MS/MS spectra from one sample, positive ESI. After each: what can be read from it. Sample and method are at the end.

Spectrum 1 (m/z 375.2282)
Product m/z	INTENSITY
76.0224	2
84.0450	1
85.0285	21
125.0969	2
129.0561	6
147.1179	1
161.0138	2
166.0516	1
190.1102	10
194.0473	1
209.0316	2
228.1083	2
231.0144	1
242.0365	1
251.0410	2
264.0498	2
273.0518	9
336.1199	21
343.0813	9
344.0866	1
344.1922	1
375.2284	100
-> Small ions: 147.1179 C11H15+, 125.0969 C8H13O+, 85.0285 C4H5O2+, 84.0450 C4H6NO+. tR 3.1 min.

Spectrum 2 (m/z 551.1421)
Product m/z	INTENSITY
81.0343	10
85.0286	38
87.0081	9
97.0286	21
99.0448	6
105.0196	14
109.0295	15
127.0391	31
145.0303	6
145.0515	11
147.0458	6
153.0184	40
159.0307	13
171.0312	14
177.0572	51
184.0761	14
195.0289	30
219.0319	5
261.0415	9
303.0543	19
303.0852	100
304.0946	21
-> Small ions: 99.0448 C5H7O2+, 87.0081 C3H3O3+, 85.0286 C4H5O2+, 81.0343 C5H5O+. tR 3.1 min.

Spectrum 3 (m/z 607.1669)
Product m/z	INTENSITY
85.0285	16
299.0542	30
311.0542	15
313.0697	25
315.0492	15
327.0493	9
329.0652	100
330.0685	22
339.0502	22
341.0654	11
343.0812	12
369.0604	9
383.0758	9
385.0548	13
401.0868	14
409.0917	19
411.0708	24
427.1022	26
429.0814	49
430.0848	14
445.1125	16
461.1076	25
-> Ion C28H31O15+, likely [M+H]+ of C28H30O15; structure open. tR 3.1 min.
Peak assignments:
- 85.0285: C4H5O2+
- 299.0542: C16H11O6+
- 311.0542: C17H11O6+
- 313.0697: C17H13O6+
- 315.0492: C16H11O7+
- 327.0493: C17H11O7+
- 329.0652: C17H13O7+
- 339.0502: C18H11O7+
- 341.0654: C18H13O7+
- 343.0812: C18H15O7+
- 369.0604: C19H13O8+
- 383.0758: C20H15O8+
- 385.0548: C19H13O9+
- 401.0868: C20H17O9+
- 409.0917: C22H17O8+
- 411.0708: C21H15O9+
- 427.1022: C22H19O9+
- 429.0814: C21H17O10+
- 445.1125: C22H21O10+
- 461.1076: C22H21O11+

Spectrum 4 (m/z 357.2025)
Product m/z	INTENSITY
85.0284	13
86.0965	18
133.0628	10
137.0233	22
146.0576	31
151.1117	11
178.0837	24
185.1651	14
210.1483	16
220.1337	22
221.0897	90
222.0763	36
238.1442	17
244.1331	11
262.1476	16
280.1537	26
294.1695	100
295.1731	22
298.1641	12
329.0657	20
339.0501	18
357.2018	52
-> Small ions: 86.0965 C5H12N+, 85.0284 C4H5O2+. tR 3.0 min.

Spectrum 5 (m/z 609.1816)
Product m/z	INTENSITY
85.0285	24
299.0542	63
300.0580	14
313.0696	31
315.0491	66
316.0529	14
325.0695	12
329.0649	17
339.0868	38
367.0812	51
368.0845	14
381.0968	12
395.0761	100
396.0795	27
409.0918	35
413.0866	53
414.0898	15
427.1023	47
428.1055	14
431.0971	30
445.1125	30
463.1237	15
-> Ion formula C28H33O15+; adduct and structure open. tR 3.0 min.
Peak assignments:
- 85.0285: C4H5O2+
- 299.0542: C16H11O6+
- 313.0696: C17H13O6+
- 315.0491: C16H11O7+
- 325.0695: C18H13O6+
- 329.0649: C17H13O7+
- 339.0868: C19H15O6+
- 367.0812: C20H15O7+
- 381.0968: C21H17O7+
- 413.0866: C21H17O9+
- 427.1023: C22H19O9+
- 431.0971: C21H19O10+
- 445.1125: C22H21O10+
- 463.1237: C22H23O11+

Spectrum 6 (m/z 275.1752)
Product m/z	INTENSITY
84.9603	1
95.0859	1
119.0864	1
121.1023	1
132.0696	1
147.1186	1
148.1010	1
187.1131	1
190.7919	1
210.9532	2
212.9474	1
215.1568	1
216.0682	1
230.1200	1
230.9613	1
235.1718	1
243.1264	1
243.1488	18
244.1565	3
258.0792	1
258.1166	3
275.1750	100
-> Precursor loses CH4O to 243.1488. Small ions: 119.0864 C9H11+. Tentative formulas, best first: C16H23N2O2+ 0.29. tR 3.1 min.

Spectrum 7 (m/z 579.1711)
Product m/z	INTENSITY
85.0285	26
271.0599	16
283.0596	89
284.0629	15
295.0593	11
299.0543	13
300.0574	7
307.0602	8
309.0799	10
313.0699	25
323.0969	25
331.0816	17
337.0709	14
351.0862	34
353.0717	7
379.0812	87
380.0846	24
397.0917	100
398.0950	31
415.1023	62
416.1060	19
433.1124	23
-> [M+H]+ of C27H30O14; probably isovitexin 2''-O-rhamnoside, CC1OC(OC2C(c3c(O)cc4oc(-c5ccc(O)cc5)cc(=O)c4c3O)OC(CO)C(O)C2O)C(O)C(O)C1O or a near isomer. tR 3.0 min.
Peak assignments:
- 85.0285: C4H5O2+
- 271.0599: C15H11O5+
- 283.0596: C16H11O5+
- 295.0593: C17H11O5+
- 299.0543: C16H11O6+
- 307.0602: C18H11O5+
- 309.0799: C11H17O10+
- 313.0699: C17H13O6+
- 323.0969: C12H19O10+
- 331.0816: C17H15O7+
- 337.0709: C19H13O6+
- 351.0862: C20H15O6+
- 353.0717: C12H17O12+
- 397.0917: C21H17O8+
- 415.1023: C21H19O9+
- 433.1124: C21H21O10+

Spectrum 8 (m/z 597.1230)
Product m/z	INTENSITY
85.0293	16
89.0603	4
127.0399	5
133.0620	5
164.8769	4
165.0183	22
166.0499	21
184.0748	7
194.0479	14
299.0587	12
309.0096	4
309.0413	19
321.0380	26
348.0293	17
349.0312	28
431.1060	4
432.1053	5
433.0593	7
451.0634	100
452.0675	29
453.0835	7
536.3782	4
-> Ion formula probably C27H26NaO14+. This ion alone may not settle the call. tR 3.0 min.
Peak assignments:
- 85.0293: C4H5O2+
- 127.0399: C6H7O3+
- 133.0620: C7H10NaO+
- 165.0183: C8H5O4+
- 299.0587: C7H16NaO11+
- 348.0293: C10H13NaO12+•
- 349.0312: C17H10NaO7+
- 451.0634: C21H16NaO10+
- 453.0835: C23H17O10+

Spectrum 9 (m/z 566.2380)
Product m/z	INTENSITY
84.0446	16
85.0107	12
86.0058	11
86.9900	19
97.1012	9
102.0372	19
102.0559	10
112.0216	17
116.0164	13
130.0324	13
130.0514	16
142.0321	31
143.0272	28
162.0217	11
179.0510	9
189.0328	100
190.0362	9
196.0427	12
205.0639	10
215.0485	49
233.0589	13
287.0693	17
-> Ion formula probably C23H40N3O11S+. tR 3.0 min.
Peak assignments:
- 84.0446: C4H6NO+
- 85.0107: C4H5S+
- 86.0058: C3H4NS+
- 86.9900: C3H3OS+
- 97.1012: C7H13+
- 102.0372: C4H8NS+
- 102.0559: C4H8NO2+
- 112.0216: C5H6NS+
- 116.0164: C4H6NOS+
- 130.0324: C5H8NOS+
- 142.0321: C6H8NOS+
- 143.0272: C5H7N2OS+
- 162.0217: C5H8NO3S+
- 196.0427: C9H10NO2S+

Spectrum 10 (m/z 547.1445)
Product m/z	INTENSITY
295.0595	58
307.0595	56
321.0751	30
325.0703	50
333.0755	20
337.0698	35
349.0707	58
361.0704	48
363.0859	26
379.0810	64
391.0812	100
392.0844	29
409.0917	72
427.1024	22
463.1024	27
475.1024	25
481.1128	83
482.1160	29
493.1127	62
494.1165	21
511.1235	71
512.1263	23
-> Ion formula C26H27O13+; adduct and structure open. tR 3.0 min.
Peak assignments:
- 295.0595: C17H11O5+
- 307.0595: C18H11O5+
- 321.0751: C19H13O5+
- 325.0703: C18H13O6+
- 333.0755: C20H13O5+
- 337.0698: C19H13O6+
- 349.0707: C20H13O6+
- 363.0859: C21H15O6+
- 379.0810: C21H15O7+
- 409.0917: C22H17O8+
- 427.1024: C22H19O9+
- 463.1024: C25H19O9+ loss of CH8O4
- 475.1024: C26H19O9+ loss of H8O4
- 481.1128: C25H21O10+ loss of CH6O3
- 493.1127: C26H21O10+ loss of 3 H2O
- 511.1235: C26H23O11+ loss of 2 H2O

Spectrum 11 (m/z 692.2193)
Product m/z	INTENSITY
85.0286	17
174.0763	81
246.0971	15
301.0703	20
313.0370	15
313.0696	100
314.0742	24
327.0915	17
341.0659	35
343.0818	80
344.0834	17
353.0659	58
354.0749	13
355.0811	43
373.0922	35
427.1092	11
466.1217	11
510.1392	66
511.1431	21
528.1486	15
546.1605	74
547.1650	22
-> Ion C32H38NO16+, likely [M+H]+ of C32H37NO16; structure open. tR 3.1 min.
Peak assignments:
- 85.0286: C4H5O2+
- 174.0763: C7H12NO4+
- 246.0971: C10H16NO6+
- 301.0703: C16H13O6+
- 313.0696: C17H13O6+
- 327.0915: C11H19O11+
- 341.0659: C18H13O7+
- 343.0818: C18H15O7+
- 353.0659: C19H13O7+
- 354.0749: C22H12NO4+
- 355.0811: C19H15O7+
- 373.0922: C19H17O8+
- 427.1092: C15H23O14+
- 466.1217: C17H24NO14+
- 510.1392: C26H24NO10+
- 528.1486: C26H26NO11+
- 546.1605: C26H28NO12+

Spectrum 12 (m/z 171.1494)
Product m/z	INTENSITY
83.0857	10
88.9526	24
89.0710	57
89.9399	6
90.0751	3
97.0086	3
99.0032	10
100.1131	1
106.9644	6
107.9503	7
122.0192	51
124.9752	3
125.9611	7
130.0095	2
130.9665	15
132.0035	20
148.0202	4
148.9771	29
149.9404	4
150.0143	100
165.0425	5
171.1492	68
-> Ion formula probably C9H19N2O+. This spectrum alone may not be enough to confirm it. Some main peaks are unassigned, so the spectrum may be mixed. tR 3.1 min.

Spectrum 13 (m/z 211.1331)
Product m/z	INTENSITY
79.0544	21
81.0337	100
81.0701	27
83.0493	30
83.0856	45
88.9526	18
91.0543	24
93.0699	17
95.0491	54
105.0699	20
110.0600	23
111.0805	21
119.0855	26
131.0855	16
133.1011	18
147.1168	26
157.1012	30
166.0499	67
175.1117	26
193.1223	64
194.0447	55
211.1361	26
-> Tentatively 2-furan-octanoic acid, O=C(O)CCCCCCCc1ccco1 (C12H18O3, [M+H]+). tR 3.1 min.
Ranked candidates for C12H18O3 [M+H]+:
- 2-furan-octanoic acid, O=C(O)CCCCCCCc1ccco1 (0.52)
- something else (0.48)
Peak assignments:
- 79.0544: C6H7+
- 81.0337: C5H5O+
- 81.0701: C6H9+
- 83.0493: C5H7O+
- 83.0856: C6H11+
- 91.0543: C7H7+
- 93.0699: C7H9+
- 95.0491: C6H7O+
- 105.0699: C8H9+
- 111.0805: C7H11O+
- 119.0855: C9H11+ loss of C3H8O3
- 131.0855: C10H11+ loss of C2H8O3
- 133.1011: C10H13+ loss of C2H6O3
- 147.1168: C11H15+ loss of CH2O2 + H2O
- 157.1012: C12H13+ loss of 3 H2O
- 175.1117: C12H15O+ loss of 2 H2O
- 193.1223: C12H17O2+ loss of H2O

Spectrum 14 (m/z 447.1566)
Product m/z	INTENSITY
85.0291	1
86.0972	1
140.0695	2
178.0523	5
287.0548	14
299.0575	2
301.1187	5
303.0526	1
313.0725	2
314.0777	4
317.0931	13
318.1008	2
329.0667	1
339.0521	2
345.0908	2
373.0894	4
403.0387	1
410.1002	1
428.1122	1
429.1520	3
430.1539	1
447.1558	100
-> Ion C20H28N2NaO6S+, likely [M+Na]+ of C20H28N2O6S; structure open. A better scan would help confirm this. tR 3.0 min.
Peak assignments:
- 85.0291: C4H5O2+
- 86.0972: C5H12N+
- 287.0548: C10H16NaO6S+
- 317.0931: C14H18N2NaO3S+
- 318.1008: C13H20NO6S+
- 345.0908: C17H17N2O4S+
- 447.1558: precursor

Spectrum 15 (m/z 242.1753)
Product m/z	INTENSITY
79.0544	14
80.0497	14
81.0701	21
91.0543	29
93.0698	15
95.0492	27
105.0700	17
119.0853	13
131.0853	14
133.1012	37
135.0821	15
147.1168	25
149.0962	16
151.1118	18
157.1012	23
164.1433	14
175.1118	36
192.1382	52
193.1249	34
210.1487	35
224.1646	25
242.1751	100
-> Ion C13H24NO3+, likely [M+H]+ of C13H23NO3; structure open. tR 3.0 min.
Peak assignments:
- 79.0544: C6H7+
- 80.0497: C5H6N+
- 81.0701: C6H9+
- 91.0543: C7H7+
- 93.0698: C7H9+
- 95.0492: C6H7O+
- 105.0700: C8H9+
- 119.0853: C9H11+
- 131.0853: C10H11+
- 133.1012: C10H13+
- 147.1168: C11H15+ loss of C2H9NO3
- 149.0962: C10H13O+ loss of C3H11NO2
- 151.1118: C10H15O+ loss of C3H9NO2
- 157.1012: C12H13+ loss of CH11NO3
- 164.1433: C11H18N+ loss of C2H6O3
- 175.1118: C12H15O+ loss of CH9NO2
- 192.1382: C12H18NO+ loss of CH6O2
- 210.1487: C12H20NO2+ loss of CH4O
- 224.1646: C13H22NO2+ loss of H2O
- 242.1751: precursor

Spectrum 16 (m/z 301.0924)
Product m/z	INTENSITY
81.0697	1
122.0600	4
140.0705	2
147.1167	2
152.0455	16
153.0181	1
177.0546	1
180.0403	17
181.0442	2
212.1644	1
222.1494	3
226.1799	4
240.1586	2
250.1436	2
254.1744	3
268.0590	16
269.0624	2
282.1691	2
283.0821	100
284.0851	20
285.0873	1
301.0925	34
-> Ion formula probably C14H13N4O4+. tR 3.0 min.
Peak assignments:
- 152.0455: C6H6N3O2+
- 180.0403: C7H6N3O3+
- 268.0590: C13H8N4O3+•
- 283.0821: C14H11N4O3+ loss of H2O
- 301.0925: precursor

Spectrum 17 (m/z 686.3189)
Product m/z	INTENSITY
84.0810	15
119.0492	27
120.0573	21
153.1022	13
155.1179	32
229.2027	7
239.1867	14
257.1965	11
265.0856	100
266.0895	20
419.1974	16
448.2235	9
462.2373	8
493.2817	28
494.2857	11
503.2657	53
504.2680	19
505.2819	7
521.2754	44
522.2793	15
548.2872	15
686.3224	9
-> Small ions: 84.0810 C5H10N+. tR 3.1 min.

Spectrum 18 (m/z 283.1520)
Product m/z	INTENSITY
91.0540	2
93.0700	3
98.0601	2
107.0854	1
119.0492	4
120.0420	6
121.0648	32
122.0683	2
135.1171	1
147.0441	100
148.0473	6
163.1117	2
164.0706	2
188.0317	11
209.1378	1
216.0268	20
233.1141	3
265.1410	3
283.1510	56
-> Ion formula probably C13H24NaO5+. tR 3.0 min.

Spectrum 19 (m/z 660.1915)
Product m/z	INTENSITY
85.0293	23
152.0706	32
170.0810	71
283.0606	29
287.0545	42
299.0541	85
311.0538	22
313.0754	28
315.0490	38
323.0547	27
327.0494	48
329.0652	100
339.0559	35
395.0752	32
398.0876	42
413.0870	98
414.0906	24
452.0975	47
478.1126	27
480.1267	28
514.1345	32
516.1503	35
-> Precursor loses C6H10O4 to 514.1345, C6H12O6 to 480.1267. Tentative formulas, best first: C23H38N3O17S+ 0.76; C31H34NO15+ 0.23. If right, neutral C23H37N3O17S, [M+H]+. If C23H38N3O17S+: peaks explained: 395.0752 C13H19N2O10S+, 339.0559 C11H15O12+, 170.0810 C8H12NO3+, 152.0706 C8H10NO2+, 85.0293 C4H5O2+. tR 3.1 min.

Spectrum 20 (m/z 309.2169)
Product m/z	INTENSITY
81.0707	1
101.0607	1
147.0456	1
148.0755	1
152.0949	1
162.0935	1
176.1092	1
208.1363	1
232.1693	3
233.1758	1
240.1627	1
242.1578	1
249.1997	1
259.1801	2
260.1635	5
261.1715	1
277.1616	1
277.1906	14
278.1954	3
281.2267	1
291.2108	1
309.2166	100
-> Ion formula probably C17H29N2O3+. A better scan would help confirm this. tR 3.1 min.
Peak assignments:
- 81.0707: C6H9+
- 101.0607: C5H9O2+
- 148.0755: C9H10NO+
- 232.1693: C15H22NO+ loss of C2H7NO2
- 259.1801: C16H23N2O+ loss of CH6O2
- 260.1635: C16H22NO2+ loss of CH7NO
- 277.1906: C16H25N2O2+ loss of CH4O
- 309.2166: precursor

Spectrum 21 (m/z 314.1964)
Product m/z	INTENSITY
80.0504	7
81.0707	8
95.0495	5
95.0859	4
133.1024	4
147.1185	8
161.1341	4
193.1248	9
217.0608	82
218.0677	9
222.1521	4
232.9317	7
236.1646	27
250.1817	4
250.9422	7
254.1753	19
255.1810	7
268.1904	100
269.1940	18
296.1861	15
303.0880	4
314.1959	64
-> Ion formula probably C16H28NO5+. tR 3.1 min.
Peak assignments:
- 80.0504: C5H6N+
- 81.0707: C6H9+
- 95.0495: C6H7O+
- 236.1646: C14H22NO2+ loss of C2H6O3
- 254.1753: C14H24NO3+ loss of C2H4O2
- 268.1904: C15H26NO3+ loss of CH2O2
- 296.1861: C16H26NO4+ loss of H2O
- 314.1959: precursor

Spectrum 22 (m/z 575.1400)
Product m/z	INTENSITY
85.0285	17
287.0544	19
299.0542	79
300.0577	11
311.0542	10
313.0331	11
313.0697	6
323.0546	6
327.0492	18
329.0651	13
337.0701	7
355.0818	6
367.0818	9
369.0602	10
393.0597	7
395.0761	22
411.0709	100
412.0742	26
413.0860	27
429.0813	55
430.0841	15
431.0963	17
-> Ion C27H27O14+, likely [M+H]+ of C27H26O14; structure open. tR 3.0 min.
Peak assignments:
- 85.0285: C4H5O2+
- 287.0544: C15H11O6+
- 299.0542: C16H11O6+
- 311.0542: C17H11O6+
- 313.0331: C16H9O7+
- 313.0697: C17H13O6+
- 323.0546: C18H11O6+
- 327.0492: C17H11O7+
- 329.0651: C17H13O7+
- 337.0701: C19H13O6+
- 355.0818: C19H15O7+
- 367.0818: C20H15O7+
- 369.0602: C19H13O8+
- 393.0597: C21H13O8+
- 395.0761: C21H15O8+
- 411.0709: C21H15O9+
- 413.0860: C21H17O9+
- 429.0813: C21H17O10+
- 431.0963: C21H19O10+

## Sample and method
Organism or sample type: Zea mays
Mass spectrometer: Q-Exactive
Preparation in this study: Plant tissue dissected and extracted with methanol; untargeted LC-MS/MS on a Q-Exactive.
Extract: methanol
Treatment: untreated control
Material: corn plant tissue
Title: Corn-Bacillus Interaction V
Repository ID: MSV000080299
